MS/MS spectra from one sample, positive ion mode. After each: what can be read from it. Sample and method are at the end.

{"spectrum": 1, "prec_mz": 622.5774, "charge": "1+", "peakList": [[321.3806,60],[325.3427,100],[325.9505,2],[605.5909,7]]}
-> The ion is C39H76NO4+. This scan alone may not settle the call. Some main peaks are unassigned, so the spectrum may be mixed. RT 25.2 min.

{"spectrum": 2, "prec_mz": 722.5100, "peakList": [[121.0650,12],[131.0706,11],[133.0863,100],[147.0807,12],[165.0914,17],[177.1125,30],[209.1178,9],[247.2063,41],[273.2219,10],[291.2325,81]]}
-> By mass alone: 133.0863 C6H13O3+, 131.0706 C6H11O3+, 121.0650 C8H9O+. Commonly read as 133.0863 (polyethylene glycol unit), though other structures fit. Ranked ion formulas (unconfirmed): C41H73NO7P+, score 0.29; C39H74NNaO7P+, score 0.10. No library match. RT 6.4 min.

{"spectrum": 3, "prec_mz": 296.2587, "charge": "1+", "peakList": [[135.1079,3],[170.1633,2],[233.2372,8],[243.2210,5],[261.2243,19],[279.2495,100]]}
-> The ion is C18H34NO2+. This scan alone may not settle the call. Some main peaks are unassigned, so the spectrum may be mixed. RT 6.3 min.

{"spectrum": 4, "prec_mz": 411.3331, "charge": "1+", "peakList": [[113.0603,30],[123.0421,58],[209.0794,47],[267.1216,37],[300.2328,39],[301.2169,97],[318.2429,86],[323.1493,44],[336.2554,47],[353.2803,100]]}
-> By mass alone: 113.0603 C6H9O2+. No formula scored well. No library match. RT 3.1 min.

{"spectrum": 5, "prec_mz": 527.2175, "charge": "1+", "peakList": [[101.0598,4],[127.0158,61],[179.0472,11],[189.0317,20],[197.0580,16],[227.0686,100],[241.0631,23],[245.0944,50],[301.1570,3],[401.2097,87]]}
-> Ion C22H41O10P2+, likely [M+H]+ of C22H40O10P2; structure open. Confidence 0.81. RT 4.5 min.
Peak assignments: m/z 101.0598 C5H9O2+ | m/z 127.0158 C2H8O4P+ | m/z 179.0472 C6H12O4P+ | m/z 189.0317 C7H10O4P+ | m/z 197.0580 C6H14O5P+ | m/z 227.0686 C7H16O6P+ | m/z 241.0631 C11H14O4P+ | m/z 245.0944 C11H18O4P+ | m/z 401.2097 C20H34O6P+
Chance of each structure for C22H40O10P2 [M+H]+: COP(=O)(OC)OCC(CO)(CO)COP(=O)(OC)Oc1ccc(C(C)(C)C)cc1C(C)(C)C (in silico) (0.14) | something else (0.86)

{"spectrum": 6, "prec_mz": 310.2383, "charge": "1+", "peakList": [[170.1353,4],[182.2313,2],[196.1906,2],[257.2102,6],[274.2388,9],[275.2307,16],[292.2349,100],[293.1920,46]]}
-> The ion is C18H32NO3+. This scan alone may not settle the call. Some main peaks are unassigned, so the spectrum may be mixed. RT 3.2 min.

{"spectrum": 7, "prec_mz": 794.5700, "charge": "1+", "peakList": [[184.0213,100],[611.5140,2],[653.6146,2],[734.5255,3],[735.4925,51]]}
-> Tentative composition C45H81NO8P+. This scan alone may not settle the call. RT 18.0 min.

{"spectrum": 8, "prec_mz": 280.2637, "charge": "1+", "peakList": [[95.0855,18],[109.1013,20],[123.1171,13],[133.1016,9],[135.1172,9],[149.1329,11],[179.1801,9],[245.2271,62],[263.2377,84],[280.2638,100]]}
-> Probably FA 18:2 amide, C18H33NO, as [M+H]+. Confidence 0.78. RT 6.3 min.
Peak assignments: m/z 95.0855 C7H11+ | m/z 109.1013 C8H13+ | m/z 123.1171 C9H15+ | m/z 133.1016 C10H13+ | m/z 135.1172 C10H15+ | m/z 149.1329 C11H17+ | m/z 179.1801 C13H23+ | m/z 245.2271 C18H29+ (H2O + NH3 lost) | m/z 263.2377 C18H31O+ (NH3 lost) | m/z 280.2638 C18H34NO+ (precursor)

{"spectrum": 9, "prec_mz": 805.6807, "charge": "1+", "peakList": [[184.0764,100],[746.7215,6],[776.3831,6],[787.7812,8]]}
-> Tentative composition C45H94N2O7P+. Confidence 0.68. RT 22.6 min.
Peak assignments: m/z 184.0764 C12H10NO+

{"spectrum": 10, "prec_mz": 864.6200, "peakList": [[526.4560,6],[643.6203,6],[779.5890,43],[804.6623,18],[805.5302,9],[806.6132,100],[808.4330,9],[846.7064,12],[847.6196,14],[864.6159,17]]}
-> Tentative composition C46H90NO11S+. This scan alone may not settle the call. RT 17.4 min.

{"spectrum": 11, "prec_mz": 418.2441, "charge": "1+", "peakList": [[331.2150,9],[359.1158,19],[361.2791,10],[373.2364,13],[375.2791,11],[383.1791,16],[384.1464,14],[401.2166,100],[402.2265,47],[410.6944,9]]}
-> Ranked ion formulas (unconfirmed): C20H36NO8+, score 0.26. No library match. RT 4.3 min.

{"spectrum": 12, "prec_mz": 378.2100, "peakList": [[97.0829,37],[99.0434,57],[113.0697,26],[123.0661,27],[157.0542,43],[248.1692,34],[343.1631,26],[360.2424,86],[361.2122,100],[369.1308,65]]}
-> No formula scored well. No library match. RT 16.4 min.

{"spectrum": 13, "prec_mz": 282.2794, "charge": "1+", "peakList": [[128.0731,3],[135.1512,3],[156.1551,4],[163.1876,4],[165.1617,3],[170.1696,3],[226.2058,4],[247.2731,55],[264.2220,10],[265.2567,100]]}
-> Tentative composition C18H36NO+. RT 10.6 min.

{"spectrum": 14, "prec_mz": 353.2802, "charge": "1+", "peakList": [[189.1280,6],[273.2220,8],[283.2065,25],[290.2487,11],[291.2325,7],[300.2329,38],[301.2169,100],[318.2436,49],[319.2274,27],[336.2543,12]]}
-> Precursor loses NH3 to 336.2543, H2O + NH3 to 318.2436. Ranked ion formulas (unconfirmed): C20H37N2O3+, score 0.68. If right, neutral C20H36N2O3, [M+H]+. Under C20H37N2O3+: fragments: 336.2543 C20H34NO3+, 318.2436 C20H32NO2+, 300.2329 C20H30NO+, 291.2325 C19H31O2+, 290.2487 C19H32NO+, 273.2220 C19H29O+, 189.1280 C13H17O+. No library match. RT 3.1 min.

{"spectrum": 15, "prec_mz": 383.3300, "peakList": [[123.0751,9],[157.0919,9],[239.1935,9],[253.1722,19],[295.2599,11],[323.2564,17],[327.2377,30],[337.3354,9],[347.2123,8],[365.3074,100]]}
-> Tentative composition C27H43O+. This scan alone may not settle the call. RT 25.0 min.

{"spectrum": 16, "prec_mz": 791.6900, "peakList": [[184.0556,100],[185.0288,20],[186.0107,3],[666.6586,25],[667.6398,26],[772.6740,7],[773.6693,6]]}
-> Tentative composition C45H94N2O6P+. The selected precursor is its M+2 isotope peak. RT 23.6 min.

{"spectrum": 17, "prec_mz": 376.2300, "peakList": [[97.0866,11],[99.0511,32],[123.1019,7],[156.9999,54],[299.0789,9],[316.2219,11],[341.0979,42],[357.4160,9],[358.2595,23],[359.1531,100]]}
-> No formula scored well. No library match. RT 10.0 min.

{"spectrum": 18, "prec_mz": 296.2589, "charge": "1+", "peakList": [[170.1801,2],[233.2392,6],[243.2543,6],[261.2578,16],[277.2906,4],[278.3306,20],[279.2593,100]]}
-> The ion is C18H34NO2+. This scan alone may not settle the call. Some main peaks are unassigned, so the spectrum may be mixed. RT 3.7 min.

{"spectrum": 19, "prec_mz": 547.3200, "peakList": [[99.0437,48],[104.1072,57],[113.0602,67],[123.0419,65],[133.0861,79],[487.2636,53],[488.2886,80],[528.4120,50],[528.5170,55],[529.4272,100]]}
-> By mass alone: 133.0861 C6H13O3+, 113.0602 C6H9O2+, 104.1072 C5H14NO+. Commonly read as 133.0861 (polyethylene glycol unit), 104.1072 (choline), though other structures fit. No formula scored well. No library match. RT 9.8 min.

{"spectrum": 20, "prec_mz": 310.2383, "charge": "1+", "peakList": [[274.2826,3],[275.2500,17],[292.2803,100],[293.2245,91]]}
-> The ion is C18H32NO3+. This scan alone may not settle the call. Some main peaks are unassigned, so the spectrum may be mixed. RT 4.0 min.

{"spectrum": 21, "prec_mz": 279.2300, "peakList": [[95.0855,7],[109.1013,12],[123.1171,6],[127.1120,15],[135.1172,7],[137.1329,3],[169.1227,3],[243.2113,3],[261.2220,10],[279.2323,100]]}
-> By mass alone: 127.1120 C8H15O+, 109.1013 C8H13+, 95.0855 C7H11+. No formula scored well. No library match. RT 6.3 min.

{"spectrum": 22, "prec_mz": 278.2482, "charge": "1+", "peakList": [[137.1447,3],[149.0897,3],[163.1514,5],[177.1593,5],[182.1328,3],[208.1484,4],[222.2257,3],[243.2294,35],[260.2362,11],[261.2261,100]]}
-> Tentative composition C18H32NO+. Some main peaks are unassigned, so the spectrum may be mixed. RT 3.5 min.

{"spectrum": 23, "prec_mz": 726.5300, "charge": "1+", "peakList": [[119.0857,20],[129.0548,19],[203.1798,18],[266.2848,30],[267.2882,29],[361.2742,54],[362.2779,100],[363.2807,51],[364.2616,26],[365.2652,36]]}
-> By mass alone: 129.0548 C6H9O3+, 119.0857 C9H11+. No formula scored well. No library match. RT 20.2 min.

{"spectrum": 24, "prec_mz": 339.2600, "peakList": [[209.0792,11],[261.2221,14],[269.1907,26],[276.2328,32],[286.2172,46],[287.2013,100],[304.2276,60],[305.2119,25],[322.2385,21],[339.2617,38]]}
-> No formula scored well. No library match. RT 3.0 min.

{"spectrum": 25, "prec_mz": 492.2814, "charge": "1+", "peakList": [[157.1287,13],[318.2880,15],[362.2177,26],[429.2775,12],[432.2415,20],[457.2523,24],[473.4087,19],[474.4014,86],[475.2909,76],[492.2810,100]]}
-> The ion is C23H42NO10+. This scan alone may not settle the call. RT 3.4 min.

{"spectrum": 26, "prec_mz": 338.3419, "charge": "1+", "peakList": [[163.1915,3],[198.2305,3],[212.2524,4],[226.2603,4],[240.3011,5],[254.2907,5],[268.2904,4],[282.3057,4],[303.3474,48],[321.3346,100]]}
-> The ion is C22H44NO+. This scan alone may not settle the call. Some main peaks are unassigned, so the spectrum may be mixed. RT 13.9 min.

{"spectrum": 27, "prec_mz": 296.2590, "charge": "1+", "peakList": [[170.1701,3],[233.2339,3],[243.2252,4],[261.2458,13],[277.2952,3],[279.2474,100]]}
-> The ion is C18H34NO2+. This scan alone may not settle the call. Some main peaks are unassigned, so the spectrum may be mixed. RT 4.3 min.

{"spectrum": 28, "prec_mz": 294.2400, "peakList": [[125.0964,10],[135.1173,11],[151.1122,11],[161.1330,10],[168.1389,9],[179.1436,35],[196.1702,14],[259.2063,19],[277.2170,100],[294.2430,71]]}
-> Tentative composition C18H32NO2+. Confidence 0.80. RT 5.0 min.
Peak assignments: m/z 125.0964 C8H13O+ | m/z 135.1173 C10H15+ | m/z 151.1122 C10H15O+ | m/z 161.1330 C12H17+ | m/z 168.1389 C10H18NO+ | m/z 179.1436 C12H19O+ | m/z 196.1702 C12H22NO+ (C6H10O lost) | m/z 259.2063 C18H27O+ (H2O + NH3 lost) | m/z 277.2170 C18H29O2+ (NH3 lost) | m/z 294.2430 C18H32NO2+ (precursor)

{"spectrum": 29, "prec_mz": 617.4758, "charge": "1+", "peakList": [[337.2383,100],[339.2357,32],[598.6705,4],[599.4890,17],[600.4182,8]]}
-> Tentative composition C36H66NaO6+. Class: Fatty Acyls. Confidence 0.50. RT 9.0 min.
Peak assignments: m/z 337.2383 C20H33O4+

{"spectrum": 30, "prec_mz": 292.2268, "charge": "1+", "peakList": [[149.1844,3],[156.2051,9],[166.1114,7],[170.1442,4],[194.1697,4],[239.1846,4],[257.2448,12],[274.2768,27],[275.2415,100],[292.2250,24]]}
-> Tentative composition C18H30NO2+. This scan alone may not settle the call. Some main peaks are unassigned, so the spectrum may be mixed. RT 4.4 min.

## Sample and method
Source: Homo sapiens
MS platform: LTQ Velos ETD
Sample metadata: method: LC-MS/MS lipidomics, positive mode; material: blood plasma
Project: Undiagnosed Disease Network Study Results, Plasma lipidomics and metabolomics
